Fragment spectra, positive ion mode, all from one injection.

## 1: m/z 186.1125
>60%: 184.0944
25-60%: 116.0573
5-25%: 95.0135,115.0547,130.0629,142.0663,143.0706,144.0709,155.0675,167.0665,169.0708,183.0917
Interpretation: By mass alone: 143.0706 C7H11O3+. Observed at 203 s.

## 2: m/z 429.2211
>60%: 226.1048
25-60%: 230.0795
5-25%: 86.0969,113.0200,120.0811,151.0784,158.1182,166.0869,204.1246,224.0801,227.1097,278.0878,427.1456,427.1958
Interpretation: By mass alone: 120.0811 C8H10N+, 86.0969 C5H12N+. Observed at 204 s.

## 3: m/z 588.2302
>60%: 588.2297 [C27H34N5O10+ (precursor)]
25-60%: 382.1722 [C16H24N5O6+]
5-25%: 148.0616 [C6H6N5+],202.1083 [C10H12N5+],207.0650 [C11H11O4+],220.1191 [C10H14N5O+],383.1751
<5%: 147.0432,149.0630,160.0597,175.0388 [C10H7O3+],208.0684,221.1224,384.1762
Interpretation: Best ion formula, uncertain: C27H34N5O10+. Observed at 208 s.
Chance of each structure for C27H33N5O10 [M+H]+: COc1cc(C=CC(=O)OCC2OC(OCC(C)=CCNc3ncnc4nc[nH]c34)C(O)C(O)C2O)cc(OC)c1O (in silico) 0.10; something else 0.90

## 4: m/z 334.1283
>60%: 194.0811 [C10H12NO3+]
5-25%: 114.0547 [C5H8NO2+],141.0554 [C7H9O3+],148.0736,153.0551 [C8H9O3+],192.1002,193.0487 [C10H9O4+],195.0847,238.1068 [C12H16NO4+ (C5H4O2 lost)],334.1280 [C17H20NO6+ (precursor)]
<5%: 120.0565,149.0585,207.0679,266.1022
Interpretation: Ion C17H20NO6+, likely [M+H]+ of C17H19NO6; structure open. Observed at 208 s.

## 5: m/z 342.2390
>60%: 116.0712 [C5H10NO2+],229.1542 [C11H21N2O3+]
25-60%: 70.0661,205.0393
5-25%: 84.0451 [C4H6NO+],86.0973 [C5H12N+],117.0728,129.0651 [C5H9N2O2+],181.0509,183.1488 [C10H19N2O+],187.0282,197.1277 [C10H17N2O2+],230.1586,265.0855
Interpretation: Likely diprotin A, CCC(C)C(N)C(=O)N1CCCC1C(=O)NC(C(=O)O)C(C)CC or a close isomer (C17H31N3O4, [M+H]+). Likely class: Carboxylic acids and derivatives. Observed at 213 s.
Chance of each structure for C17H31N3O4 [M+H]+: diprotin A, CCC(C)C(N)C(=O)N1CCCC1C(=O)NC(C(=O)O)C(C)CC 0.23; Leu-Pro-Ile, CCC(C)C(NC(=O)C1CCCN1C(=O)C(N)CC(C)C)C(=O)O 0.05; Leu-Ile-Pro, CCC(C)C(NC(=O)C(N)CC(C)C)C(=O)N1CCCC1C(=O)O 0.04; Ile-Ile-Pro, CCC(C)C(N)C(=O)NC(C(=O)N1CCCC1C(=O)O)C(C)CC 0.04; something else 0.64

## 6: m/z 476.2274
>60%: 221.0814 [C12H13O4+]
25-60%: 137.0608,163.0755 [C10H11O2+],216.1221 [C10H18NO4+],391.1640 [C20H25NO7+•]
5-25%: 120.0810,177.0539 [C10H9O3+],192.1253,198.0928,222.0833,259.1673,260.1146,264.1185,277.1824 [C20H23N+•]
Interpretation: Best ion formula, uncertain: C25H34NO8+. Observed at 214 s.

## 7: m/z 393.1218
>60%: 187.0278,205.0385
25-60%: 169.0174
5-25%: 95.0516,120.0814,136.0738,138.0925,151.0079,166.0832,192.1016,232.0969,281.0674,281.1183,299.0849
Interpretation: By mass alone: 120.0814 C8H10N+. Observed at 215 s.

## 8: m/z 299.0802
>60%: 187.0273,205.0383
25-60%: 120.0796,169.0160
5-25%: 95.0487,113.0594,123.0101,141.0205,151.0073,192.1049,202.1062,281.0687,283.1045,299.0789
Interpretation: Probably not a sample metabolite as such: calcium adduct ion, CaC12H19O6+. Observed at 216 s.

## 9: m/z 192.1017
>60%: 120.0806 [C8H10N+ (C3H4O2 lost)]
25-60%: 103.0537 [C8H7+ (C3H7NO2 lost)]
5-25%: 110.0719,121.0846,138.0664
<5%: 93.0715,105.0424,123.0126,123.0445,129.0715,131.0751,135.0297,135.0463,141.0192
Interpretation: Best ion formula, uncertain: C11H14NO2+. This spectrum alone may not be enough to confirm it. Observed at 217 s.

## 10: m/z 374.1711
>60%: 120.0811 [C8H10N+],181.0972 [C9H13N2O2+]
25-60%: 166.0858 [C9H12NO2+],205.0374 [C10H7NO4+•],209.0916 [C10H13N2O3+]
5-25%: 70.0673,84.0417,86.0965 [C5H12N+],169.0176,182.0989,187.0286,197.1283 [C10H17N2O2+],243.1323,263.1386 [C14H19N2O3+]
Interpretation: Ion C19H24N3O5+, likely [M+H]+ of C19H23N3O5; structure open. Likely class: Carboxylic acids and derivatives. Observed at 220 s.

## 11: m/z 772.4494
>60%: 754.4381 [C39H64NO13+ (H2O lost)]
25-60%: 755.4411
5-25%: 592.3866,756.4438
<5%: 338.1248,510.2197,593.3937,616.7957,757.4446,772.4416 [C39H66NO14+ (precursor)]
Interpretation: Ion C39H66NO14+, likely [M+H]+ of C39H65NO14; structure open. Observed at 227 s.

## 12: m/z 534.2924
>60%: 173.0918 [C7H13N2O3+]
25-60%: 120.0805 [C8H10N+]
5-25%: 133.1012 [C10H13+],137.0950,174.0941,187.1441 [C9H19N2O2+],191.1424 [C13H19O+],197.1292 [C10H17N2O2+],211.1730,215.1380,221.1294,245.1299,320.1617 [C18H24O5+•],344.1988
Interpretation: Ion C26H40N5O7+, likely [M+H]+ of C26H39N5O7; structure open. Observed at 229 s.
Chance of each structure for C26H39N5O7 [M+H]+: CC(C)CC(N)C(=O)NC(C(=O)NC(Cc1ccccc1)C(=O)N1CCCC1C(=O)NCC(=O)O)C(C)O 0.16; something else 0.84

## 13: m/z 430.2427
>60%: 216.1225 [C10H18NO4+]
25-60%: 159.0654 [C7H11O4+ from *CCOC(=O)CCC(=O)OC]
5-25%: 102.0913 [C5H12NO+],115.0391 [C5H7O3+ from *C(=O)CCC(=O)OC],123.1167 [C9H15+],217.1265,242.1393 [C12H20NO4+],430.2438 [C21H36NO8+ (precursor)]
<5%: 84.0807,99.0447 [C5H7O2+],124.1200,160.0692,176.0907
Interpretation: [M+H]+ of C21H35NO8, probably COC(=O)CCC(=O)OCCN1C(C)(C)CC(OC(=O)CCC(=O)OC)CC1(C)C. Likely class: Carboxylic acids and derivatives. Observed at 234 s.
Chance of each structure for C21H35NO8 [M+H]+: COC(=O)CCC(=O)OCCN1C(C)(C)CC(OC(=O)CCC(=O)OC)CC1(C)C 0.78; something else 0.22

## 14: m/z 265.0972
>60%: 206.0836 [C14H10N2+•],265.0966 [C16H13N2O2+ (precursor)]
25-60%: 207.0890,247.0863 [C16H11N2O+ (H2O lost)]
5-25%: 167.0598 [C11H7N2+ from *c1nccc2c1[nH]c1ccccc12],185.0710 [C11H9N2O+ (C5H4O lost)],219.0912 [C15H11N2+ (CH2O2 lost)],220.0961,235.0863 [C15H11N2O+ (CH2O lost)],248.0908
<5%: 205.0756 [C14H9N2+ (C2H4O2 lost)],208.0956,209.1054
Interpretation: [M+H]+ of C16H12N2O2, probably Perlolyrine, OCc1ccc(-c2nccc3c2[nH]c2ccccc23)o1. Observed at 236 s.
Chance of each structure for C16H12N2O2 [M+H]+: Perlolyrine, OCc1ccc(-c2nccc3c2[nH]c2ccccc23)o1 0.74; something else 0.26

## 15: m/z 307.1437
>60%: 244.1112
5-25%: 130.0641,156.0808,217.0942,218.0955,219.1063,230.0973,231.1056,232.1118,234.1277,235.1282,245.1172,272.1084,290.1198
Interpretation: Ranked ion formulas (unconfirmed): C19H19N2O2+ (39% of fragment height). If right, neutral C19H18N2O2, [M+H]+. Assuming C19H19N2O2+: main product ions: 244.1112 C18H14N+, 234.1277 C17H16N+, 232.1118 C17H14N+, 218.0955 C16H12N+, 156.0808 C11H10N+, 130.0641 C9H8N+. Observed at 249 s.

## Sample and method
Source given for the study: food metagenome
Acquired on: maXis
Method: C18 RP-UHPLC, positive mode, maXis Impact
Material: Salad_dressing_NFS_for_salads
Extract: ethanol
Dataset: GFOP - Food - Plate8 normalLQ
MassIVE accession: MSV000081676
